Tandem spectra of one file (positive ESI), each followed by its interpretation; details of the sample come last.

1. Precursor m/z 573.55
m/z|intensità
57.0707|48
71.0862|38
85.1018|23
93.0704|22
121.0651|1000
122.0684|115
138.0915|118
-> Low-mass fragments fit 138.0915 C8H12NO+, 121.0651 C8H9O+. Observed at 8.9 min.

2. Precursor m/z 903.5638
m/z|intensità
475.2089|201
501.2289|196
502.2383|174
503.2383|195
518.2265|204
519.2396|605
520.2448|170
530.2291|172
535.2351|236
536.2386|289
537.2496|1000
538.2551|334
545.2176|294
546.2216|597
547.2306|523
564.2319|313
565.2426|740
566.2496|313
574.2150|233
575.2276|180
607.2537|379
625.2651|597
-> No annotation. Observed at 8.9 min.

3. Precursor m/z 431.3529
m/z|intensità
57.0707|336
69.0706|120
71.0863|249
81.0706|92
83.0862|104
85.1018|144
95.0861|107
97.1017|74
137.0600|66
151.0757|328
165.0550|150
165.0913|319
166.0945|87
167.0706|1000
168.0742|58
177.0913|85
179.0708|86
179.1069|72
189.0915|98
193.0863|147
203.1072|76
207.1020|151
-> Low-mass fragments fit 97.1017 C7H13+, 95.0861 C7H11+, 85.1018 C6H13+, 83.0862 C6H11+, 81.0706 C6H9+, 71.0863 C5H11+, 69.0706 C5H9+, 57.0707 C4H9+. Observed at 8.9 min.

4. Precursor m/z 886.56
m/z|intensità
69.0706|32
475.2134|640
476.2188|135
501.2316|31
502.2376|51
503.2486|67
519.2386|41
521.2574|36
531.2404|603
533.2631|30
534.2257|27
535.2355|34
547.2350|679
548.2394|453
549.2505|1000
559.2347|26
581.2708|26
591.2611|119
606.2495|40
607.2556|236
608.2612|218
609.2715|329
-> Best ion formula, uncertain: C55H73N4O6+. The selected precursor is its M+1 isotope peak. Confidence 0.68. Observed at 9.0 min.

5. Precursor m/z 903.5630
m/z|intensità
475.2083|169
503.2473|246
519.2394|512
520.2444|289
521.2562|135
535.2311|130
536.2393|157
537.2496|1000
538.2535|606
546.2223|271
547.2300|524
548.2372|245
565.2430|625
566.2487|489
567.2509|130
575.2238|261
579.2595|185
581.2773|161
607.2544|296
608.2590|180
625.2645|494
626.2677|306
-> No annotation. Observed at 9.0 min.

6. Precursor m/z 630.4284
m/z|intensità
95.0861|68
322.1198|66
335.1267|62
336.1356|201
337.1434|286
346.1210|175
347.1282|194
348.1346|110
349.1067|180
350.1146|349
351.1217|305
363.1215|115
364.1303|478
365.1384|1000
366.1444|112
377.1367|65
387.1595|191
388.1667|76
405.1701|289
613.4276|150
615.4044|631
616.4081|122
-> Low-mass fragments fit 95.0861 C7H11+. Observed at 9.0 min.

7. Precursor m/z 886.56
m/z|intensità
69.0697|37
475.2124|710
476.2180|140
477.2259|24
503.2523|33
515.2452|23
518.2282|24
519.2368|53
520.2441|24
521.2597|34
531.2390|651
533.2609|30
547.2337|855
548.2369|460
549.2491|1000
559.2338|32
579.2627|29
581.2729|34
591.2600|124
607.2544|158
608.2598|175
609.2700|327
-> [M+H]+ of C55H72N4O6; a weak lead is Pheophytin-b, C=Cc1c(C)c2cc3nc(c4c5[nH]c(cc6nc(cc1[nH]2)C(C=O)=C6CC)c(C)c5C(=O)C4C(=O)OC)C(CCC(=O)OCC=C(C)CCCC(C)CCCC(C)CCCC(C)C)C3C or something close to it. Class: Tetrapyrroles and derivatives. The selected precursor is its M+1 isotope peak. Confidence 0.54. Observed at 9.0 min.

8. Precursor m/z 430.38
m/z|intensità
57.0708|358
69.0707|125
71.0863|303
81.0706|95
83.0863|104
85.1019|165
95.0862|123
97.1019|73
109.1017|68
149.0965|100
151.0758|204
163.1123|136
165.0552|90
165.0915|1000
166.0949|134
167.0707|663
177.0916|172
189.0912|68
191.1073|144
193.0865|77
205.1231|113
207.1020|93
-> Low-mass fragments fit 165.0915 C10H13O2+, 163.1123 C11H15O+, 149.0965 C10H13O+, 109.1017 C8H13+, 97.1019 C7H13+, 95.0862 C7H11+, 85.1019 C6H13+, 83.0863 C6H11+, 81.0706 C6H9+, 71.0863 C5H11+, 69.0707 C5H9+. Observed at 8.9 min.

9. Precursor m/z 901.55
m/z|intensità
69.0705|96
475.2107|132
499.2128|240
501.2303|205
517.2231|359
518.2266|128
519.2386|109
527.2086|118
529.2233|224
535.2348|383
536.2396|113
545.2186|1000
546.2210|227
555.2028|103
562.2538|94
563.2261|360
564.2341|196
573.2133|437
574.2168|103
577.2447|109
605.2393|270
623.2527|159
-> Low-mass fragments fit 69.0705 C5H9+. Observed at 8.9 min.

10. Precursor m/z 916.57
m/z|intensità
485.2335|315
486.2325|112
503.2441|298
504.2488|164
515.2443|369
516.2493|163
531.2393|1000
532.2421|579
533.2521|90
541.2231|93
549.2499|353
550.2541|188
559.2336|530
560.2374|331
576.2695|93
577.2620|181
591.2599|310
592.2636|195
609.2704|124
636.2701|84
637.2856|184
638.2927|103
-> No confident match or formula. Observed at 8.9 min.

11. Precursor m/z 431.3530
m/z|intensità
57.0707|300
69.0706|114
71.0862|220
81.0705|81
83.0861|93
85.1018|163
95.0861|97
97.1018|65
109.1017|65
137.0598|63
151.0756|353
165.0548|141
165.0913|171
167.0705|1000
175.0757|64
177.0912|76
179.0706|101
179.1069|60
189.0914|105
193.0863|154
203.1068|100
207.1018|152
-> Low-mass fragments fit 109.1017 C8H13+, 97.1018 C7H13+, 95.0861 C7H11+, 85.1018 C6H13+, 83.0861 C6H11+, 81.0705 C6H9+, 71.0862 C5H11+, 69.0706 C5H9+, 57.0707 C4H9+. Observed at 9.0 min.

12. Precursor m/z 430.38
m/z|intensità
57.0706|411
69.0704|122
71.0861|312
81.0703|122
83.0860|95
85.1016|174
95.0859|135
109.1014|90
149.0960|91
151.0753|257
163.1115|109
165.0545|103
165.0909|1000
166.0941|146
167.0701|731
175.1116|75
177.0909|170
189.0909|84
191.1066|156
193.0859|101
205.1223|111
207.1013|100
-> Low-mass fragments fit 109.1014 C8H13+, 95.0859 C7H11+, 85.1016 C6H13+, 83.0860 C6H11+, 81.0703 C6H9+, 71.0861 C5H11+, 69.0704 C5H9+, 57.0706 C4H9+. Observed at 9.0 min.

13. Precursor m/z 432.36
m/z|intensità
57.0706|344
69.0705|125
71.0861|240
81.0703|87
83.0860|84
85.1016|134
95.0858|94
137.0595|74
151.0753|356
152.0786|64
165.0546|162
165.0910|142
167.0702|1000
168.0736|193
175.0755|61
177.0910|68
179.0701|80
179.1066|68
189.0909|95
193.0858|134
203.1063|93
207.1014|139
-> Low-mass fragments fit 95.0858 C7H11+, 85.1016 C6H13+, 83.0860 C6H11+, 81.0703 C6H9+, 71.0861 C5H11+, 69.0705 C5H9+, 57.0706 C4H9+. Observed at 9.0 min.

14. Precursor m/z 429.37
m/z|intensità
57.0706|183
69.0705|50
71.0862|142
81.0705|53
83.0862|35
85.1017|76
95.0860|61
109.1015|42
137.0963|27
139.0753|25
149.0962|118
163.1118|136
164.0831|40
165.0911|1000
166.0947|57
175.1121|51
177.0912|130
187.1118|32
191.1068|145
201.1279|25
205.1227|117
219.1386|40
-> Low-mass fragments fit 163.1118 C11H15O+, 149.0962 C10H13O+, 95.0860 C7H11+, 85.1017 C6H13+, 81.0705 C6H9+, 71.0862 C5H11+, 57.0706 C4H9+. Observed at 8.9 min.

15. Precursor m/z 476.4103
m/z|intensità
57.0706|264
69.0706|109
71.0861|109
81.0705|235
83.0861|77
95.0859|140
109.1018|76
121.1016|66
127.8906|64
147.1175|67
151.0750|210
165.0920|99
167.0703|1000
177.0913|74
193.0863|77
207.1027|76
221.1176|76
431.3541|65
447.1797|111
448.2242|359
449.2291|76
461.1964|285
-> Low-mass fragments fit 109.1018 C8H13+, 95.0859 C7H11+, 83.0861 C6H11+, 81.0705 C6H9+, 71.0861 C5H11+, 69.0706 C5H9+, 57.0706 C4H9+. Observed at 9.0 min.

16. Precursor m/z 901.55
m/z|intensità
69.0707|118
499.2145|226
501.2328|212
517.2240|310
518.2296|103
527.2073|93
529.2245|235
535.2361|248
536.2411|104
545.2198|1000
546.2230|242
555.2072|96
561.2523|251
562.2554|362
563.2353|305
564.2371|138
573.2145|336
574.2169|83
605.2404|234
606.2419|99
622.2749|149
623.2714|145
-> No confident match or formula. Observed at 8.9 min.

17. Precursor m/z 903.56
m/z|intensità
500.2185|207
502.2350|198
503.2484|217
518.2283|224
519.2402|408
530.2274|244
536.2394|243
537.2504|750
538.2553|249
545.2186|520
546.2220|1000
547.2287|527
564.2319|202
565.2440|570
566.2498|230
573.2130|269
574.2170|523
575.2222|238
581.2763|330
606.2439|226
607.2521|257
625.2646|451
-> No confident match or formula. Observed at 9.0 min.

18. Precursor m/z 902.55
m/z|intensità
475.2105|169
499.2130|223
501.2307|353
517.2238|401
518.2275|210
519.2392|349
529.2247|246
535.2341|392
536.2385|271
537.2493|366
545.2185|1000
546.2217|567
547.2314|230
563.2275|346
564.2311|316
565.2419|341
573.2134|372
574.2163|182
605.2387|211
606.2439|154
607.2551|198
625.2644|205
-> Likely formula C55H72N4O7 ([M+H]+, ion C55H73N4O7+). The selected precursor is its M+1 isotope peak. Confidence 0.83. Observed at 8.9 min.

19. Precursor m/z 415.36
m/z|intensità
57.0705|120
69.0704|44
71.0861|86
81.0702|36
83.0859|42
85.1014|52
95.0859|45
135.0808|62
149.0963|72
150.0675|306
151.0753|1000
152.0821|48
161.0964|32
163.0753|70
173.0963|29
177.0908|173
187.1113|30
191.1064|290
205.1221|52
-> Low-mass fragments fit 149.0963 C10H13O+, 135.0808 C9H11O+, 85.1014 C6H13+, 71.0861 C5H11+, 57.0705 C4H9+. Observed at 9.0 min.

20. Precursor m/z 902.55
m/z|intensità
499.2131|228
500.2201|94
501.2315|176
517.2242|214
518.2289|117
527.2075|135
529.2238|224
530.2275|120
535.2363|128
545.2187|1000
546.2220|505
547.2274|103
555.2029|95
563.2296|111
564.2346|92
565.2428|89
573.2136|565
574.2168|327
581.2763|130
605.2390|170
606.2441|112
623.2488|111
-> Likely formula C55H72N4O7 ([M+H]+, ion C55H73N4O7+). The selected precursor is its M+1 isotope peak. Confidence 0.82. Observed at 9.0 min.

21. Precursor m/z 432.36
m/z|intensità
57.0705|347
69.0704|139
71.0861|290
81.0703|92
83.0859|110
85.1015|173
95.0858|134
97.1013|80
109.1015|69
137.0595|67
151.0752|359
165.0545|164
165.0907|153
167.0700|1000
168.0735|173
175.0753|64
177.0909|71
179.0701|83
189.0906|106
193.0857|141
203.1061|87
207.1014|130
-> Low-mass fragments fit 109.1015 C8H13+, 97.1013 C7H13+, 95.0858 C7H11+, 85.1015 C6H13+, 83.0859 C6H11+, 81.0703 C6H9+, 71.0861 C5H11+, 69.0704 C5H9+, 57.0705 C4H9+. Observed at 8.9 min.

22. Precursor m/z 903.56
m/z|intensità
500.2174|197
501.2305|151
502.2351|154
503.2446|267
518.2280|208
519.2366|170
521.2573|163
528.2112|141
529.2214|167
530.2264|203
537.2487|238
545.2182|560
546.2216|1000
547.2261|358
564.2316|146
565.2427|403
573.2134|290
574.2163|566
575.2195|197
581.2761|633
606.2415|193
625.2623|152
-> Not annotated. Observed at 9.0 min.

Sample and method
Sample origin: Euphorbiaceae
Instrument: Q-Exactive Plus
Preparation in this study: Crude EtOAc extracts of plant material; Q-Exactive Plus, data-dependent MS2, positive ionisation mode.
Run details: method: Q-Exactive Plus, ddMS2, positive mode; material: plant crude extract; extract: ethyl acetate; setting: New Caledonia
Data set: New Caledonian Euphorbiaceae part1
